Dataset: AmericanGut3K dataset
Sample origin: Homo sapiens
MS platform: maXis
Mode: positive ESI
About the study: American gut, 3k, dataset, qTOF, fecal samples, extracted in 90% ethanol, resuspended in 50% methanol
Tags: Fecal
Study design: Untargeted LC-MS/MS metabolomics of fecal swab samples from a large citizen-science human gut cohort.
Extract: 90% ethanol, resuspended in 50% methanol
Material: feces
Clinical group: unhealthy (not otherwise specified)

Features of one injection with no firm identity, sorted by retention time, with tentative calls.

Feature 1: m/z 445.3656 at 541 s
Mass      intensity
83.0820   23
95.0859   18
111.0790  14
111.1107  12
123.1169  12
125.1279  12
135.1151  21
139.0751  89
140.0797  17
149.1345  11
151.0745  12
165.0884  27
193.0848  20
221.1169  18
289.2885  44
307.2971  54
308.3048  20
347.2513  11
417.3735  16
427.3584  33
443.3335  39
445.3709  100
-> Ranked ion formulas (unconfirmed): C29H49O3+, score 0.83. Under C29H49O3+: fragment formulas: 427.3584 C29H47O2+, 417.3735 C28H49O2+, 307.2971 C21H39O+, 289.2885 C21H37+, 221.1169 C13H17O3+, 193.0848 C11H13O3+, 151.0745 C9H11O2+, 139.0751 C8H11O2+, 123.1169 C9H15+, 95.0859 C7H11+.

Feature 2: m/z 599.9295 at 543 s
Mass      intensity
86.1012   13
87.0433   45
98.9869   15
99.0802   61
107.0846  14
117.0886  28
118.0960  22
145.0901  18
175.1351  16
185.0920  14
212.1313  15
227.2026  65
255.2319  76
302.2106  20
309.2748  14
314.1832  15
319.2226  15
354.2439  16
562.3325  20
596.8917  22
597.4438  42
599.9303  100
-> By mass alone: 107.0846 C8H11+, 87.0433 C4H7O2+.

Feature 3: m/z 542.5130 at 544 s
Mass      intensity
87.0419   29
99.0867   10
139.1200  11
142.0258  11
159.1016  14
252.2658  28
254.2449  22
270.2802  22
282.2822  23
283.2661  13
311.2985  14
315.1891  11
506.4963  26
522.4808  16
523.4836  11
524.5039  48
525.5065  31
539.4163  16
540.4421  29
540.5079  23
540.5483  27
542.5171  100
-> Tentative composition C33H68NO4+.

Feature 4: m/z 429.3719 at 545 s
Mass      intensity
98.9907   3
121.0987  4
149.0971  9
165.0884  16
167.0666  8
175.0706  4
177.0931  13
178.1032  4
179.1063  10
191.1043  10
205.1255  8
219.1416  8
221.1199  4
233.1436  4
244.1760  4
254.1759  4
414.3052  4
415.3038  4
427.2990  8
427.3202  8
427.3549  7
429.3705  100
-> Tentative composition C29H49O2+.

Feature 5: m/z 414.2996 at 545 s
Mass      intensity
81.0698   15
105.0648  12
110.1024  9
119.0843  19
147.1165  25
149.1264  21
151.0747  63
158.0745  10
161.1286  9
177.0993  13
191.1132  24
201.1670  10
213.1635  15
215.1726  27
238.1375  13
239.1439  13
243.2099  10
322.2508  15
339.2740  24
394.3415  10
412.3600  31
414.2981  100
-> Tentative composition C26H40NO3+.

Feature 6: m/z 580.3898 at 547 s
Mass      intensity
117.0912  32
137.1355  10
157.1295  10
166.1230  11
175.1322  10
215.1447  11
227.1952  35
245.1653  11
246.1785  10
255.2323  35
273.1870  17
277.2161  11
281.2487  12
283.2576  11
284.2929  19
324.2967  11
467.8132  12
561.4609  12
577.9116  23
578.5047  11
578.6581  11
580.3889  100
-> By mass alone: 166.1230 C10H16NO+, 117.0912 C6H13O2+.

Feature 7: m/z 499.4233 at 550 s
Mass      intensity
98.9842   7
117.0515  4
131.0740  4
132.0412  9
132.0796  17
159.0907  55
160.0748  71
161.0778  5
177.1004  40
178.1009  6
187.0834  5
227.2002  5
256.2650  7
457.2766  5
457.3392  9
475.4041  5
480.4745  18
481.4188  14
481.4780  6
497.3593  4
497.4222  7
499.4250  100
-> Tentatively N-behenoyl-5-hydroxytryptamide, CCCCCCCCCCCCCCCCCCCCCC(=O)NCCc1c[nH]c2ccc(O)cc12 or a related isomer (C32H54N2O2, [M+H]+). Class: Indoles and derivatives. A better scan would help confirm this. (p = 0.69).
Annotated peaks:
- 132.0796 C9H10N+
- 159.0907 C10H11N2+
- 160.0748 C10H10NO+
- 227.2002 C14H27O2+
Chance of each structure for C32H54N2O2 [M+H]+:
- N-behenoyl-5-hydroxytryptamide, CCCCCCCCCCCCCCCCCCCCCC(=O)NCCc1c[nH]c2ccc(O)cc12, p=39%
- none of these, p=61%

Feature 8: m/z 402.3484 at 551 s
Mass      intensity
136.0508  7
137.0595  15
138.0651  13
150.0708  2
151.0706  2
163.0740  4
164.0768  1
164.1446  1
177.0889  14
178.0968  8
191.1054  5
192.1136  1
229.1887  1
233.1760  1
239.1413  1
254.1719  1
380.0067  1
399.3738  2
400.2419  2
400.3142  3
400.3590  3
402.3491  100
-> By mass alone: 138.0651 C6H8N3O+.

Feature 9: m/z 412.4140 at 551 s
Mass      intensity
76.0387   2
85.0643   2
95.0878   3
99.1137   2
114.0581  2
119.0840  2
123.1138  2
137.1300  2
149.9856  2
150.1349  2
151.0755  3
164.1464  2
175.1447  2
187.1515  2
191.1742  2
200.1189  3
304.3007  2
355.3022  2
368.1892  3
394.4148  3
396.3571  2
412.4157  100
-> Tentative composition C26H54NO2+. A better scan would help confirm this.

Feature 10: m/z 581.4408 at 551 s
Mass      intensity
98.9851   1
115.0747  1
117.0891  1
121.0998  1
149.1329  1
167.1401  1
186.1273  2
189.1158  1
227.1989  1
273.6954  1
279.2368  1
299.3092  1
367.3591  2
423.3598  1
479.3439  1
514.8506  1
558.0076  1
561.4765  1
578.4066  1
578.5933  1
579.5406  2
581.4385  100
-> Tentative composition C32H62NaO7+. A better scan would help confirm this.

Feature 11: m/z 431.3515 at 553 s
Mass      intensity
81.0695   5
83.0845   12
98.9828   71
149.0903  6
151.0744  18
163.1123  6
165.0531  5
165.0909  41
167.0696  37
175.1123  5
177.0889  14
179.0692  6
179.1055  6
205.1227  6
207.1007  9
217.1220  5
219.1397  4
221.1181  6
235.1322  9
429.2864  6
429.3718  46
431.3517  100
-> The ion is C28H47O3+. A better scan would help confirm this.

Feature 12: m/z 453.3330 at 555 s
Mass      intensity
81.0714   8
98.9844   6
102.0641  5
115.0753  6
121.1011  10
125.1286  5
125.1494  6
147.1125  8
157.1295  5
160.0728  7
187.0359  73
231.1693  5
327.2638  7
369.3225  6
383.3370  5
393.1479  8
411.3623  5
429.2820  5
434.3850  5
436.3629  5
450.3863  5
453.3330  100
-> Tentative composition C28H46NaO3+. (p = 0.87).
Annotated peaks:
- 115.0753 C6H11O2+
- 121.1011 C9H13+
- 187.0359 C9H8NaO3+
- 327.2638 C21H36NaO+
- 453.3330 C28H46NaO3+ precursor
Chance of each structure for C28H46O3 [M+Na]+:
- Cerevisterol, CC(C)C(C)C=CC(C)C1CCC2C3=CC(O)C4(O)CC(O)CCC4(C)C3CCC21C, p=10%
- CC(=O)c1cc(CC=C(C)CCCC(C)CCCC(C)CCCC(C)C)c(O)cc1O, p=6%
- none of these, p=84%

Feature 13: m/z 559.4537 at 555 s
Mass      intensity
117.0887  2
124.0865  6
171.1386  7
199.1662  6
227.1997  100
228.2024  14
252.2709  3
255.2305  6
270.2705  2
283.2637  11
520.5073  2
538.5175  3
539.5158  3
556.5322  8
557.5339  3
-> Likely formula C32H62O7 ([M+H]+, ion C32H63O7+). A better scan would help confirm this. (p = 0.83).
Annotated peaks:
- 171.1386 C10H19O2+
- 227.1997 C14H27O2+
- 255.2305 C16H31O2+
- 283.2637 C18H35O2+
Chance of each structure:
- CCCCCCCCCCCC(=O)OCCOCCOCCOCCOC(=O)CCCCCCCCCCC as [M+H]+, p=41%
- CCCCCCCCCCCC(=O)OCCOCCOCCOCCOCCOCCOCCCCCCCC as [M+H-H2O]+, p=6%
- none of these, p=53%

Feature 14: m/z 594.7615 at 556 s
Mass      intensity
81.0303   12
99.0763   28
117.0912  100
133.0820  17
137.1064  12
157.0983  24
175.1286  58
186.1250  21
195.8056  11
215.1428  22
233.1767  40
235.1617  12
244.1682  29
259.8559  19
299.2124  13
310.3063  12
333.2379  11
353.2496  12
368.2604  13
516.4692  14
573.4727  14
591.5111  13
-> By mass alone: 137.1064 C8H13N2+, 117.0912 C6H13O2+.

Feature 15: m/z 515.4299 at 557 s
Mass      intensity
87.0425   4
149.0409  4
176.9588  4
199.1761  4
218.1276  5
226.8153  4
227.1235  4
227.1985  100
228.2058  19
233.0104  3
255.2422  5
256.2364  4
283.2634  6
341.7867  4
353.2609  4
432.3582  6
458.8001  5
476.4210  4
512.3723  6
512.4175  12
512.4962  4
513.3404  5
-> The ion is C30H59O6+. A better scan would help confirm this.

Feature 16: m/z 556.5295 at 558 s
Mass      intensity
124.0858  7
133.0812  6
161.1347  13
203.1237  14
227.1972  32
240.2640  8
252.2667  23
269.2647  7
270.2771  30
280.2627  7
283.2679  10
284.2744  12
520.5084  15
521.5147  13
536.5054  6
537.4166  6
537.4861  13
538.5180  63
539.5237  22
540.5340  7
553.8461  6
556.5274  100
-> The ion is C34H70NO4+. Class: Sphingolipids. (p = 0.98).
Annotated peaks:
- 252.2667 C17H34N+
- 270.2771 C17H36NO+
- 280.2627 C18H34NO+
- 520.5084 C34H66NO2+ (2 H2O lost)
- 538.5180 C34H68NO3+ (H2O lost)
- 556.5274 C34H70NO4+ precursor

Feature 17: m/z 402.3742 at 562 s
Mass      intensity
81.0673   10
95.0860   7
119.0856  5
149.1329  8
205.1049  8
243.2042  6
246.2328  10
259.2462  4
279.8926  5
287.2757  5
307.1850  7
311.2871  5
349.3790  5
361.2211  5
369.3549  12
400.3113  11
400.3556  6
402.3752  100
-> Tentative composition C27H48NO+. A better scan would help confirm this.

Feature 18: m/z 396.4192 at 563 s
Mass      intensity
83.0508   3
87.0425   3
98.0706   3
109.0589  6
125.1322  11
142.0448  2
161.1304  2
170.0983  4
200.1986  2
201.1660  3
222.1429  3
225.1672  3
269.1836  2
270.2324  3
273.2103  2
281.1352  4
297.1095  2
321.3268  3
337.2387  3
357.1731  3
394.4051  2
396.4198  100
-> Tentative composition C26H54NO+.

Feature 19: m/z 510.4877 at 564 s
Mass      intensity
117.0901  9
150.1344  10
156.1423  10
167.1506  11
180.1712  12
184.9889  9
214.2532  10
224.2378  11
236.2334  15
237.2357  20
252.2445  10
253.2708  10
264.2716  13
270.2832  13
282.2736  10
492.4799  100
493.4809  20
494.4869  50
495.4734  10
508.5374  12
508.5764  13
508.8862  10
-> The ion is C32H64NO3+. A better scan would help confirm this.

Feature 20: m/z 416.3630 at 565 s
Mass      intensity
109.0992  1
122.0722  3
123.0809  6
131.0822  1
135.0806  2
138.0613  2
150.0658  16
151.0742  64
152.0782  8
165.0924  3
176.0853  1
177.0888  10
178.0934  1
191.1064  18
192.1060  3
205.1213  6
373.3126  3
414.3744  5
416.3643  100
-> By mass alone: 123.0809 C8H11O+. Ranked ion formulas (unconfirmed): C26H46N3O+, score 0.29.

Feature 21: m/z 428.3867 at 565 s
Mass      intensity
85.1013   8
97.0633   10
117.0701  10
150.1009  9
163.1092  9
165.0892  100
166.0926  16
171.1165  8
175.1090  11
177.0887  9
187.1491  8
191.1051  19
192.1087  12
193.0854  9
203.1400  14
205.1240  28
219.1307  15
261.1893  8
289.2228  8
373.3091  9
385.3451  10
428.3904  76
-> Tentative composition C29H50NO+. A better scan would help confirm this. Some main peaks are unassigned, so the spectrum may be mixed.

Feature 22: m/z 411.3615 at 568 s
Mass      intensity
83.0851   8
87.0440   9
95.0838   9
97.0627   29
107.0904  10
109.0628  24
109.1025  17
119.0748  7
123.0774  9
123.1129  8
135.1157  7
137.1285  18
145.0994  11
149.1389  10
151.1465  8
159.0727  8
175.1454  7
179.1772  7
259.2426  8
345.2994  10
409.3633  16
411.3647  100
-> By mass alone: 149.1389 C5H17N4O+, 87.0440 C4H7O2+, 83.0851 C6H11+.
